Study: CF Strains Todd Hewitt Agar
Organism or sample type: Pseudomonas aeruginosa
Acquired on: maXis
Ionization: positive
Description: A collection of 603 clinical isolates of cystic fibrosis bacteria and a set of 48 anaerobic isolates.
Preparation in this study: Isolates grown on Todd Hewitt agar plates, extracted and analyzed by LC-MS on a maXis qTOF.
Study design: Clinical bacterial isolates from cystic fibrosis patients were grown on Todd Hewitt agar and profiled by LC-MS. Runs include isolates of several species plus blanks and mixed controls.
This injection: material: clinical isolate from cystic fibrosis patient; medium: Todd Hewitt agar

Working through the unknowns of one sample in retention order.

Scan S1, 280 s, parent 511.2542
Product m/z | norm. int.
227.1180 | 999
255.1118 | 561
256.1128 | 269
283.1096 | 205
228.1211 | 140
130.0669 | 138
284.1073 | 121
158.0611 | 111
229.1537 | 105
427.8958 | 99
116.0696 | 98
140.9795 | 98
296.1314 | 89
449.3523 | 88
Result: Ion C27H35N4O6+, likely [M+H]+ of C27H34N4O6; structure open. This scan alone may not settle the call. Estimated probability 0.90.
Fragment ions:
- 255.1118 C15H15N2O2+
- 229.1537 C11H21N2O3+
- 227.1180 C14H15N2O+
- 116.0696 C5H10NO2+

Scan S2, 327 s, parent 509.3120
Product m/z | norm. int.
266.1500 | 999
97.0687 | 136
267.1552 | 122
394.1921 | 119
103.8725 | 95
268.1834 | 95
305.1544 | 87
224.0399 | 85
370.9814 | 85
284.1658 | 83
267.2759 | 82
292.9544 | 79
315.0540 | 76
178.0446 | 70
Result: Best ion formula, uncertain: C32H42N2NaO2+. This scan alone may not settle the call. Estimated probability 0.89.
Fragment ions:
- 305.1544 C21H21O2+
- 284.1658 C18H22NO2+
- 266.1500 C16H21NNaO+

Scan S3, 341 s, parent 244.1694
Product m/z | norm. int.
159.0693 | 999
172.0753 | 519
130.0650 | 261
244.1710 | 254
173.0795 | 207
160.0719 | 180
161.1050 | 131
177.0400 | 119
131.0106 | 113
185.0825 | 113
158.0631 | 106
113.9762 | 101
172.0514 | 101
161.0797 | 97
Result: Ion C16H22NO+, likely [M+H]+ of C16H21NO; structure open.

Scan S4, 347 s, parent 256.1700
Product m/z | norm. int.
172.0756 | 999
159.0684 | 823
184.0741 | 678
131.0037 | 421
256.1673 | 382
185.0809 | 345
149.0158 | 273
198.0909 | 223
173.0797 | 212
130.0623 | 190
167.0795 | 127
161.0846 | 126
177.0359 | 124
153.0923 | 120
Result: Ranked ion formulas (unconfirmed): C17H22NO+ (37% of fragment height). Top candidate: [M+H]+ of C17H21NO. If C17H22NO+: fragment formulas: 198.0909 C13H12NO+, 184.0741 C12H10NO+, 172.0756 C11H10NO+. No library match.

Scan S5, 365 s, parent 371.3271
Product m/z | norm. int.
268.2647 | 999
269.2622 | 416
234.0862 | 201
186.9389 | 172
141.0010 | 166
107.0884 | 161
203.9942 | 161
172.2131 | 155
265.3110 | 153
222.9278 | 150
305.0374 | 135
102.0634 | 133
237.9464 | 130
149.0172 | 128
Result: Best ion formula, uncertain: C21H43N2O3+. Much of the strong signal is not assigned to this ion.

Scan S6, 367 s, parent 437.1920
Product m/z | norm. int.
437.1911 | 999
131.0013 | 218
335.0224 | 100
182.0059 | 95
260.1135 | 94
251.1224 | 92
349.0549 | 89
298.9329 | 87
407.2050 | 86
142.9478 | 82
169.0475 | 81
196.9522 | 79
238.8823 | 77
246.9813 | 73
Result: Best ion formula, uncertain: C24H30NaO6+. This ion alone may not settle the call.

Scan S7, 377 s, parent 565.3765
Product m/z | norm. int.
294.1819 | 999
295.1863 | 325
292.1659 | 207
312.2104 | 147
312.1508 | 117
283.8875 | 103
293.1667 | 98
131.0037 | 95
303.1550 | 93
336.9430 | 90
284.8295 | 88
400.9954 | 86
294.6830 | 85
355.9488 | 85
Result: Best ion formula, uncertain: C36H50N2NaO2+. This ion alone may not settle the call. Estimated probability 0.81.
Fragment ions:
- 292.1659 C18H23NNaO+

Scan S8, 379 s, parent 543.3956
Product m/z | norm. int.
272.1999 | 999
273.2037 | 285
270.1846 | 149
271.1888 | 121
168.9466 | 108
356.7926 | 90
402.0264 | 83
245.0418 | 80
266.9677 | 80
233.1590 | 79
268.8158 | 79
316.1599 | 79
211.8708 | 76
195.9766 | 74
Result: Best ion formula, uncertain: C36H51N2O2+. This scan alone may not settle the call. Estimated probability 0.81.
Fragment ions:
- 272.1999 C18H26NO+
- 270.1846 C18H24NO+

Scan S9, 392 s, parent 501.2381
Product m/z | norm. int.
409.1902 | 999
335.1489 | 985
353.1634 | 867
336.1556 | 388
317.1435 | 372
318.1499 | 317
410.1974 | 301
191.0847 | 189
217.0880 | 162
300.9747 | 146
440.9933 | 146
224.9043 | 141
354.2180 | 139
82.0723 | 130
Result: Formula: undetermined. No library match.

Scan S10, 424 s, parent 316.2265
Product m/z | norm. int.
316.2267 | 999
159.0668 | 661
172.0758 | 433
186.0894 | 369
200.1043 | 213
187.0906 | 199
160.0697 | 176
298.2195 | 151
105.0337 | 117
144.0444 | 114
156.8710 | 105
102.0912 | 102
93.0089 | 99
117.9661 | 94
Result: Ion C20H30NO2+, likely [M+H]+ of C20H29NO2; structure open. Class: Quinolines and derivatives. Estimated probability 0.82.
Fragment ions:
- 316.2267 C20H30NO2+ precursor
- 186.0894 C12H12NO+
- 172.0758 C11H10NO+
- 144.0444 C9H6NO+
- 105.0337 C7H5O+
- 102.0912 C5H12NO+

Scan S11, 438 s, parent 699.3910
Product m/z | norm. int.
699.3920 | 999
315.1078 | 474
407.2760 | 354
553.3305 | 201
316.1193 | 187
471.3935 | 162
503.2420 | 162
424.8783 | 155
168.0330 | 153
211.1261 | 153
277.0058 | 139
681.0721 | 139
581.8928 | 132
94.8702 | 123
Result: Ion formula C34H60NaO13+; adduct and structure open. This scan alone may not settle the call.

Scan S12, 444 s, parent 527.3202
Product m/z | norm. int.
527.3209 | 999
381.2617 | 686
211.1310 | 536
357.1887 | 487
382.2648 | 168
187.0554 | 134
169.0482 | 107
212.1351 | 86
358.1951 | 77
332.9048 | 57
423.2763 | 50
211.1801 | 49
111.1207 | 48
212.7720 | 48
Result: [M+Na]+ of C26H48O9; probably Rha-C10-C10, CCCCCCCC(CC(=O)O)OC(=O)CC(CCCCCCC)OC1OC(C)C(O)C(O)C1O or a near isomer. Class: Fatty Acyls. Estimated probability 0.78.
Chance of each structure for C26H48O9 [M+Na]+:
- Rha-C10-C10, CCCCCCCC(CC(=O)O)OC(=O)CC(CCCCCCC)OC1OC(C)C(O)C(O)C1O (0.78)
- none of these (0.22)
Fragment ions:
- 527.3209 C26H48NaO9+ precursor
- 423.2763 C24H39O6+
- 169.0482 C8H9O4+

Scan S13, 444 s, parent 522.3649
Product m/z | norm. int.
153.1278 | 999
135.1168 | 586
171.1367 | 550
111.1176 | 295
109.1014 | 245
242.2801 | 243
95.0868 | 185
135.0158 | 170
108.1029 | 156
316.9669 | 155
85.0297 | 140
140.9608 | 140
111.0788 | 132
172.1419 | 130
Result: Tentatively Rha-C10-C10, CCCCCCCC(CC(=O)O)OC(=O)CC(CCCCCCC)OC1OC(C)C(O)C(O)C1O or a related isomer (C26H48O9, [M+NH4]+). Estimated probability 0.58.
Chance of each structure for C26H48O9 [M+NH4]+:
- Rha-C10-C10, CCCCCCCC(CC(=O)O)OC(=O)CC(CCCCCCC)OC1OC(C)C(O)C(O)C1O (0.32)
- CCCCCCCCCCCC(CC(=O)O)OC(=O)CC(CCC)OC1OC(C)C(O)C(O)C1O (0.09)
- none of these (0.59)
Fragment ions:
- 171.1367 C10H19O2+
- 153.1278 C10H17O+
- 135.1168 C10H15+
- 111.1176 C8H15+
- 111.0788 C7H11O+
- 109.1014 C8H13+

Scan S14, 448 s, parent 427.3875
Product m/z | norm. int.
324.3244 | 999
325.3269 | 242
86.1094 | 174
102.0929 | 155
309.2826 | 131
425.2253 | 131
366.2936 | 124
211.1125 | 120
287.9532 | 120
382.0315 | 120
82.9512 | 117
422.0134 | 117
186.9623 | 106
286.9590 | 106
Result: Ion formula C25H51N2O3+; adduct and structure open. This scan alone may not settle the call. Much of the strong signal is not assigned to this ion.

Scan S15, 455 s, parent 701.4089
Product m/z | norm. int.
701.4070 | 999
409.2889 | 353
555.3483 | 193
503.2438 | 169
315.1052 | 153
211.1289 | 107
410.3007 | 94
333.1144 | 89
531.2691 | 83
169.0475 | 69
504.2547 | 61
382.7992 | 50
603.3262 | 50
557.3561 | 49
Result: Best ion formula, uncertain: C34H62NaO13+. Class: Fatty Acyls. Estimated probability 0.78.
Chance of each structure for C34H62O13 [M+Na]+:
- CCCCCCCCCC(CC(=O)O)OC(=O)CC(CCCCCCC)OC1OC(C)C(O)C(O)C1OC1OC(C)C(O)C(O)C1O (0.06)
- CCCCCCCCC(CC(=O)O)OC(=O)CC(CCCCCCCC)OC1OC(C)C(O)C(O)C1OC1OC(C)C(O)C(O)C1O (0.04)
- CCCCCCCC(C)(CC(=O)O)OC(=O)CC(C)(CCCCCCC)OC1OC(C)C(O)C(O)C1OC1OC(C)C(O)C(O)C1O (0.04)
- CCCCCCCCCC(CC(=O)OC(CCCCCCC)CC(=O)O)OC1OC(C)C(O)C(O)C1OC1OC(C)C(O)C(O)C1O (0.03)
- none of these (0.83)
Fragment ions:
- 701.4070 C34H62NaO13+ precursor
- 557.3561 C26H53O12+
- 555.3483 C28H52NaO9+
- 409.2889 C22H42NaO5+
- 211.1289 C10H20NaO3+

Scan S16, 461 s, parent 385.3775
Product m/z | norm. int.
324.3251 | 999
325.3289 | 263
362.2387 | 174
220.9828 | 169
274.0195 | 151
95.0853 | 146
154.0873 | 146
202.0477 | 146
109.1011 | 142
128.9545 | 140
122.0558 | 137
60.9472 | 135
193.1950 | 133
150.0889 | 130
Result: Best ion formula, uncertain: C23H49N2O2+. This scan alone may not settle the call. Much of the strong signal is not assigned to this ion.

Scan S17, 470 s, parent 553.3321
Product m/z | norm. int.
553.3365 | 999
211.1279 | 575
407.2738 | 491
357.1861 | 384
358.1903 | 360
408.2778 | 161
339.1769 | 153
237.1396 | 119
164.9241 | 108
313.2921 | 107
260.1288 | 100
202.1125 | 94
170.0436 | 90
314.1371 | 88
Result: Ion formula C28H50NaO9+; adduct and structure open. This scan alone may not settle the call.

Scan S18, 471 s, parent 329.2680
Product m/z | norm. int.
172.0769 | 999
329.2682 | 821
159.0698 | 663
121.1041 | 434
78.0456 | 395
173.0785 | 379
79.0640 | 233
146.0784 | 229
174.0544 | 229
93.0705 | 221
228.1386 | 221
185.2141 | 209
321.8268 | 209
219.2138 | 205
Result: Low-mass fragments fit 93.0705 C7H9+. Formula: undetermined. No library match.

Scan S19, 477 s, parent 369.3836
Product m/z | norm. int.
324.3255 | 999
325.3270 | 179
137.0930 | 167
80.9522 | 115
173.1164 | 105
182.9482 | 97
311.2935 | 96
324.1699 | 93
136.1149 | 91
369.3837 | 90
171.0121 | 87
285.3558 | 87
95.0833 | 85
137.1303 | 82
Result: Ion C23H49N2O+, likely [M+H]+ of C23H48N2O; structure open. Estimated probability 0.86.
Chance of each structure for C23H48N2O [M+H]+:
- Stearamidopropyl dimethylamine, CCCCCCCCCCCCCCCCCC(=O)NCCCN(C)C (0.33)
- N-[3-(dimethylamino)propyl]-16-methylheptadecanamide, CC(C)CCCCCCCCCCCCCCC(=O)NCCCN(C)C (0.13)
- N-[1-(dimethylamino)propan-2-yl]octadecanamide, CCCCCCCCCCCCCCCCCC(=O)NC(C)CN(C)C (0.03)
- none of these (0.51)
Fragment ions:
- 369.3837 C23H49N2O+ precursor
- 324.3255 C21H42NO+ (C2H7N lost)

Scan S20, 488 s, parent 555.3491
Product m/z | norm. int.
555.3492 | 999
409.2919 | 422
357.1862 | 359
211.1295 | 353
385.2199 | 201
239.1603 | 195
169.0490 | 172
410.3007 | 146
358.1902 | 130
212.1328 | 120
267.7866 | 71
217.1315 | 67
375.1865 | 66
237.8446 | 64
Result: Best ion formula, uncertain: C28H52NaO9+. This scan alone may not settle the call. Estimated probability 0.82.
Fragment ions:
- 555.3492 C28H52NaO9+ precursor
- 409.2919 C22H42NaO5+
- 357.1862 C16H30NaO7+
- 239.1603 C12H24NaO3+
- 211.1295 C10H20NaO3+
- 169.0490 C8H9O4+

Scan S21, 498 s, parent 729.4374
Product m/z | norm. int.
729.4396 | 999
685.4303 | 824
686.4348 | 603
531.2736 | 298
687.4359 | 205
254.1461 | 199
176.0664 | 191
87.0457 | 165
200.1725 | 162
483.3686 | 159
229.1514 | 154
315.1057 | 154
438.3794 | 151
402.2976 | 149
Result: Best ion formula, uncertain: C36H66NaO13+. This scan alone may not settle the call. Much of the strong signal is not assigned to this ion.

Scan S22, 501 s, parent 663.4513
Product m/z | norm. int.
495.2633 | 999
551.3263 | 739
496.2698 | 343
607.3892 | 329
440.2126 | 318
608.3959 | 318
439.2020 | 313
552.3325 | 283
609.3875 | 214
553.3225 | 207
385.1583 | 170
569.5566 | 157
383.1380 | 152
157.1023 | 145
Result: [M+H]+ of C42H63O4P; best candidate, uncertain: Tris(2,4-di-tert-butylphenyl)phosphate, CC(C)(C)c1ccc(OP(=O)(Oc2ccc(C(C)(C)C)cc2C(C)(C)C)Oc2ccc(C(C)(C)C)cc2C(C)(C)C)c(C(C)(C)C)c1. Estimated probability 0.52.
Chance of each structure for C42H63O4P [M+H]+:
- Tris(2,4-di-tert-butylphenyl)phosphate, CC(C)(C)c1ccc(OP(=O)(Oc2ccc(C(C)(C)C)cc2C(C)(C)C)Oc2ccc(C(C)(C)C)cc2C(C)(C)C)c(C(C)(C)C)c1 (0.52)
- tris(3,4-ditert-butylphenyl) phosphate, CC(C)(C)c1ccc(OP(=O)(Oc2ccc(C(C)(C)C)c(C(C)(C)C)c2)Oc2ccc(C(C)(C)C)c(C(C)(C)C)c2)cc1C(C)(C)C (0.05)
- tris(2,6-ditert-butylphenyl) phosphate, CC(C)(C)c1cccc(C(C)(C)C)c1OP(=O)(Oc1c(C(C)(C)C)cccc1C(C)(C)C)Oc1c(C(C)(C)C)cccc1C(C)(C)C (0.04)
- tris(3,5-ditert-butylphenyl) phosphate, CC(C)(C)c1cc(OP(=O)(Oc2cc(C(C)(C)C)cc(C(C)(C)C)c2)Oc2cc(C(C)(C)C)cc(C(C)(C)C)c2)cc(C(C)(C)C)c1 (0.04)
- tris(2,3-ditert-butylphenyl) phosphate, CC(C)(C)c1cccc(OP(=O)(Oc2cccc(C(C)(C)C)c2C(C)(C)C)Oc2cccc(C(C)(C)C)c2C(C)(C)C)c1C(C)(C)C (0.03)
- none of these (0.32)
Fragment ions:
- 607.3892 C38H56O4P+ (C4H8 lost)
- 551.3263 C34H48O4P+
- 495.2633 C30H40O4P+
- 439.2020 C26H32O4P+
- 385.1583 C22H26O4P+
- 383.1380 C22H24O4P+

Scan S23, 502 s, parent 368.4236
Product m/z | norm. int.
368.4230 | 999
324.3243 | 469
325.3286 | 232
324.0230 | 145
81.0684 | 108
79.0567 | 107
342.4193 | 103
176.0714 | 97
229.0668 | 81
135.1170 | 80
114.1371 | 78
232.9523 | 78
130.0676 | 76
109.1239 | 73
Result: Best ion formula, uncertain: C25H54N+. This scan alone may not settle the call.

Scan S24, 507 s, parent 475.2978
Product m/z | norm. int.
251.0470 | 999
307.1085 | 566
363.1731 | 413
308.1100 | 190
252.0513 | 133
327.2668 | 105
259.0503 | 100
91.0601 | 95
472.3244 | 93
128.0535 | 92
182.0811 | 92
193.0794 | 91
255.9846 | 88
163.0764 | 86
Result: Best ion formula, uncertain: C28H44O4P+. Class: Organic phosphoric acids and derivatives. Estimated probability 0.59.
Chance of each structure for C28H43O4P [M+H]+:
- CC(C)(C)CC(C)(C)c1ccc(OP(=O)(O)Oc2ccc(C(C)(C)CC(C)(C)C)cc2)cc1 (0.31)
- bis(4-octylphenyl) hydrogen phosphate, CCCCCCCCc1ccc(OP(=O)(O)Oc2ccc(CCCCCCCC)cc2)cc1 (0.04)
- bis(4-tert-butylphenyl) 2-ethylhexyl phosphate, CCCCC(CC)COP(=O)(Oc1ccc(C(C)(C)C)cc1)Oc1ccc(C(C)(C)C)cc1 (0.03)
- 2-hexyldecyl diphenyl phosphate, CCCCCCCCC(CCCCCC)COP(=O)(Oc1ccccc1)Oc1ccccc1 (0.03)
- bis(2,4-ditert-butylphenyl) hydrogen phosphate, CC(C)(C)c1ccc(OP(=O)(O)Oc2ccc(C(C)(C)C)cc2C(C)(C)C)c(C(C)(C)C)c1 (0.03)
- none of these (0.56)
Fragment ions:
- 363.1731 C20H28O4P+
- 327.2668 C23H35O+
- 307.1085 C16H20O4P+
- 259.0503 C14H12O3P+

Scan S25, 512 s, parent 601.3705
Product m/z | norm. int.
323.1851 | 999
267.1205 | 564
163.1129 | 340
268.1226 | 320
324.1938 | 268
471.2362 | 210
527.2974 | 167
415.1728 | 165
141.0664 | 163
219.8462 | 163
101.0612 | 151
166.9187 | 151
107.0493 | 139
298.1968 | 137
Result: Ion C35H53O8+, likely [M+H]+ of C35H52O8; structure open. Class: Benzene and substituted derivatives. This scan alone may not settle the call. Estimated probability 0.71.
Fragment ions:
- 527.2974 C31H43O7+ (C4H10O lost)
- 471.2362 C27H35O7+
- 415.1728 C23H27O7+
- 323.1851 C18H27O5+
- 267.1205 C14H19O5+
- 107.0493 C7H7O+

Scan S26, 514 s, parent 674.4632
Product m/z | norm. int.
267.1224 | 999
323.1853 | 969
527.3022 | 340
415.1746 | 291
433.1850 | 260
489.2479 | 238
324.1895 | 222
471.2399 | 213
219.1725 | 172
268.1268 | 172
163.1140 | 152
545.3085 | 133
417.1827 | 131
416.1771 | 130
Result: [M+NH4]+ of C39H60O8, probably CC(C)(C)c1cc(CCC(=O)OCC(CO)(CO)COC(=O)CCc2cc(C(C)(C)C)c(O)c(C(C)(C)C)c2)cc(C(C)(C)C)c1O. Estimated probability 0.76.
Chance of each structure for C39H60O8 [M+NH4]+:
- CC(C)(C)c1cc(CCC(=O)OCC(CO)(CO)COC(=O)CCc2cc(C(C)(C)C)c(O)c(C(C)(C)C)c2)cc(C(C)(C)C)c1O (0.76)
- none of these (0.24)
Fragment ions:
- 545.3085 C31H45O8+
- 489.2479 C27H37O8+
- 433.1850 C23H29O8+
- 323.1853 C18H27O5+
- 267.1224 C14H19O5+
- 219.1725 C15H23O+ from *Cc1cc(C(C)(C)C)c(O)c(C(C)(C)C)c1

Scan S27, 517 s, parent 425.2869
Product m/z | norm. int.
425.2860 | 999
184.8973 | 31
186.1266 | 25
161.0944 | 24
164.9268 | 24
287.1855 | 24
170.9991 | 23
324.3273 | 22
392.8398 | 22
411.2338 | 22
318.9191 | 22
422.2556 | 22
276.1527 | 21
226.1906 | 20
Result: Best ion formula, uncertain: C22H42NaO6+. This scan alone may not settle the call.

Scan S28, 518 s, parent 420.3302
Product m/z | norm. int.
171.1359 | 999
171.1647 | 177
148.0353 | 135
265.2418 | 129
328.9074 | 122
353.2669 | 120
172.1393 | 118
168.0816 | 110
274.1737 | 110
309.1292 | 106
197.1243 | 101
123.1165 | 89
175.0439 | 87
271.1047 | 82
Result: Best ion formula, uncertain: C22H46NO6+. This scan alone may not settle the call. Much of the strong signal is not assigned to this ion.

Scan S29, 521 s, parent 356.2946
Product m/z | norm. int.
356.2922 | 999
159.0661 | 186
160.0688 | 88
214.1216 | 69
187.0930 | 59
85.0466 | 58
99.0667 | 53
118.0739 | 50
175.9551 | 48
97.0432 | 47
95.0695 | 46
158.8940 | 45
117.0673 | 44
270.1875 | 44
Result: Ion formula C24H38NO+; adduct and structure open. This scan alone may not settle the call.
